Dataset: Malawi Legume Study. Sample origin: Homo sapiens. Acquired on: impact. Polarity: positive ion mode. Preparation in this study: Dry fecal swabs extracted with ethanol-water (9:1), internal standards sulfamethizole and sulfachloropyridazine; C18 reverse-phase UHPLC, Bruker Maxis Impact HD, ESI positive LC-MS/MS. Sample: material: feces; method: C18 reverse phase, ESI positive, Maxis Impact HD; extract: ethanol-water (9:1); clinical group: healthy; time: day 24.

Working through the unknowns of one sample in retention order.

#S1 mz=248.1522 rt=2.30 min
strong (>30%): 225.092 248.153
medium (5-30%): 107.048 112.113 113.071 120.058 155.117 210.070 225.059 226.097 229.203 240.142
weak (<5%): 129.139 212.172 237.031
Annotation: Fragments with one fitting formula: 113.071 C5H9N2O+, 112.113 C7H14N+. No formula scored well. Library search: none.

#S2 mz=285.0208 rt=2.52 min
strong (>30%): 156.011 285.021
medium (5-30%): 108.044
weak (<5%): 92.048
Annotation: Likely Sulfachloropyridazine, Nc1ccc(S(=O)(=O)Nc2ccc(Cl)nn2)cc1 (C10H9ClN4O2S, [M+H]+). Class: Benzene and substituted derivatives.
Annotated peaks: 108.044 = C6H6NO+; 156.011 = C6H6NO2S+ from *S(=O)(=O)c1ccc(N)cc1; 285.021 = precursor
Ranked candidates for C10H9ClN4O2S [M+H]+: Sulfachloropyridazine, Nc1ccc(S(=O)(=O)Nc2ccc(Cl)nn2)cc1: 89%; Sulfaclozine, Nc1ccc(S(=O)(=O)Nc2cncc(Cl)n2)cc1: 4%; something else: 7%

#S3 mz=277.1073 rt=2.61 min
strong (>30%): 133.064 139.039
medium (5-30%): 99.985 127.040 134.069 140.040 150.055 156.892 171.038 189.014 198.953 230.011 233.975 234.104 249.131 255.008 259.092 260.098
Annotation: Ion C15H17O5+, likely [M+H]+ of C15H16O5; structure open.
Annotated peaks: 127.040 = C6H7O3+; 133.064 = C9H9O+; 139.039 = C7H7O3+
Ranked candidates for C15H16O5 [M+H]+: Oc1cc(O)c2c(c1)OC(C1=CCC(O)C=C1)C(O)C2: 14%; OC1=CCC(C2Oc3cc(O)cc(O)c3CC2O)C=C1: 7%; something else: 79%
